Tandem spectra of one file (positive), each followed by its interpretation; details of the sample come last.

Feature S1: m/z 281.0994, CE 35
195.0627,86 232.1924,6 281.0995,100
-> Likely CC(=O)C1(C)CC2(O)OC(C)(C(C)=O)OC2(C)O1 (C12H18O6, [M+Na]+).
Ranked candidates for C12H18O6 [M+Na]+: CC(=O)C1(C)CC2(O)OC(C)(C(C)=O)OC2(C)O1: 70% | not listed: 30%

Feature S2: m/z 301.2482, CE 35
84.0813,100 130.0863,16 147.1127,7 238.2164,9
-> Tentatively Lys-C10:0, CCCCCCCCCC(=O)NC(CCCCN)C(=O)O (C16H32N2O3, [M+H]+). Likely class: Carboxylic acids and derivatives.
Ranked candidates for C16H32N2O3 [M+H]+: Lys-C10:0, CCCCCCCCCC(=O)NC(CCCCN)C(=O)O: 51% | C10:0 N-Acyl Lysine, CCCCCCCCCC(=O)NCCCCC(N)C(=O)O: 4% | not listed: 45%

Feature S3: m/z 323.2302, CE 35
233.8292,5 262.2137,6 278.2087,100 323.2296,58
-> Neutral losses: CH3NO to 278.2087. Likely formula C16H32N2O3 ([M+Na]+, ion C16H32N2NaO3+).
Ranked candidates for C16H32N2O3 [M+Na]+: CCCCCCCCCCC(=O)NCCCC(N)C(=O)O (in silico): 14% | C10:0 N-Acyl Lysine, CCCCCCCCCC(=O)NCCCCC(N)C(=O)O: 8% | not listed: 78%

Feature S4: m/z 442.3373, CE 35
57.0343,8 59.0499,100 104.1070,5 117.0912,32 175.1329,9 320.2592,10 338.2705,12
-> Assigned ions: 175.1329 C9H19O3+, 117.0912 C6H13O2+, 59.0499 C3H7O+, 57.0343 C3H5O+. Likely PPG (7), CC(O)COC(C)COC(C)COC(C)COC(C)COC(C)COC(C)CO (C21H44O8, [M+NH4]+). Likely class: Organooxygen compounds.
Ranked candidates for C21H44O8 [M+NH4]+: PPG (7), CC(O)COC(C)COC(C)COC(C)COC(C)COC(C)COC(C)CO: 79% | CC(O)COCC(C)OCC(C)OCC(C)OCC(C)OCC(C)OCC(C)O: 3% | not listed: 18%

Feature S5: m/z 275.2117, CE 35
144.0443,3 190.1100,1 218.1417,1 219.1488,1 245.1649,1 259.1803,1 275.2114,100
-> Neutral losses: C4H8 to 219.1488. Likely formula C17H26N2O ([M+H]+, ion C17H27N2O+).
Ranked candidates for C17H26N2O [M+H]+: 2,6-ditert-butyl-4-(4,5-dihydro-1H-imidazol-2-yl)phenol, CC(C)(C)c1cc(C2=NCCN2)cc(C(C)(C)C)c1O: 6% | Cc1cc(C(C)(C)C)c(O)c(C)c1CC1=NCCN1C (in silico): 4% | not listed: 90%

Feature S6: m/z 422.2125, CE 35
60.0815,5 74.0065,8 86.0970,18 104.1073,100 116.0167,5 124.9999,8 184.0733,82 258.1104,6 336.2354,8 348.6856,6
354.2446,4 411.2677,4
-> Fragments with one fitting formula: 104.1073 C5H14NO+, 86.0970 C5H12N+. Possible markers: 104.1073 (choline). Ranked ion formulas (unconfirmed): C19H37NO5PS+ (63% of fragment height). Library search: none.

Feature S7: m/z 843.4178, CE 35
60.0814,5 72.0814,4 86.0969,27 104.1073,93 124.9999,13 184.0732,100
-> Fragments with one fitting formula: 104.1073 C5H14NO+, 86.0969 C5H12N+. Possible markers: 104.1073 (choline). No formula scored well. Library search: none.

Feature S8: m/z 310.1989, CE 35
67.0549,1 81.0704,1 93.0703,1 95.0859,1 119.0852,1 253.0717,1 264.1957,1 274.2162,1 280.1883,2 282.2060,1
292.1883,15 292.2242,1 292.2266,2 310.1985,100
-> Neutral losses: H2O to 292.1883, CH2O to 280.1883. Fragments with one fitting formula: 95.0859 C7H11+, 81.0704 C6H9+. Ranked ion formulas (unconfirmed): C15H29NNaO4+ (49% of fragment height). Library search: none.

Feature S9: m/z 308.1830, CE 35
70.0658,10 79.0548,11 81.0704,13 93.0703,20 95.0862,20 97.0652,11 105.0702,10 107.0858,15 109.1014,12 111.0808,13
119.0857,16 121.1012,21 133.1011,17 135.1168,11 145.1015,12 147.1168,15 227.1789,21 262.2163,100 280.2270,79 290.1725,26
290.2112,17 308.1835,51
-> Neutral losses: H2O to 290.1725. Fragments with one fitting formula: 135.1168 C10H15+, 121.1012 C9H13+, 111.0808 C7H11O+, 109.1014 C8H13+, 107.0858 C8H11+, 93.0703 C7H9+, 81.0704 C6H9+, 79.0548 C6H7+. No formula scored well. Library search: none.

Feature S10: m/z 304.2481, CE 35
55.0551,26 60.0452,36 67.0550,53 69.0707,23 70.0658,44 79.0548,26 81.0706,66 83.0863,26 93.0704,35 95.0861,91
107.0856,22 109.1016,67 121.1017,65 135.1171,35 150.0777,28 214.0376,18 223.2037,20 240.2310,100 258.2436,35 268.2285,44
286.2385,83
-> Neutral losses: H2O to 286.2385, 2 H2O to 268.2285, CH2O2 to 258.2436. Peaks explained: 286.2385 C16H32NO3+, 95.0861 C7H11+. Best ion formula, uncertain: C16H34NO4+.

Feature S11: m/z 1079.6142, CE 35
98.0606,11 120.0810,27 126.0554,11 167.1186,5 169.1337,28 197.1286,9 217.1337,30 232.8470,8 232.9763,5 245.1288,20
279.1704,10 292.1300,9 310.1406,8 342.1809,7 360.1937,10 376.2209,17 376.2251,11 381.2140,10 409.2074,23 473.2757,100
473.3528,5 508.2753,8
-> Fragments with one fitting formula: 169.1337 C9H17N2O+, 126.0554 C6H8NO2+, 120.0810 C8H10N+, 98.0606 C5H8NO+. Possible markers: 120.0810 (phenylalanine immonium). No formula scored well. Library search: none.

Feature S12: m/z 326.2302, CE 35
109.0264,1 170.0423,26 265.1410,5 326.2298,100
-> Best ion formula, uncertain: C16H33NNaO4+. This ion alone may not settle the call.

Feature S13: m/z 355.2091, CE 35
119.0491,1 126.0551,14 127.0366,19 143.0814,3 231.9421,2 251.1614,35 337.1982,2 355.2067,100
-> Fragments with one fitting formula: 143.0814 C6H11N2O2+, 126.0551 C6H8NO2+. No formula scored well. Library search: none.

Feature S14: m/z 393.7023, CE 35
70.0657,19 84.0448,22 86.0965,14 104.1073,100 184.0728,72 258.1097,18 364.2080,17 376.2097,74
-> Fragments with one fitting formula: 104.1073 C5H14NO+, 86.0965 C5H12N+, 84.0448 C4H6NO+. Possible markers: 104.1073 (choline), 84.0448 (glutamate or glutamine fragment). No formula scored well. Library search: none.

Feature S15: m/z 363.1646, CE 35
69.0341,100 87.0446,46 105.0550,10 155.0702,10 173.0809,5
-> Likely CC(O)CC(=O)OC(C)CC(=O)OC(C)CC(=O)OC(C)CC(=O)O (C16H26O9, [M+H]+). Likely class: Carboxylic acids and derivatives.
Ranked candidates for C16H26O9 [M+H]+: CC(O)CC(=O)OC(C)CC(=O)OC(C)CC(=O)OC(C)CC(=O)O: 72% | not listed: 28%
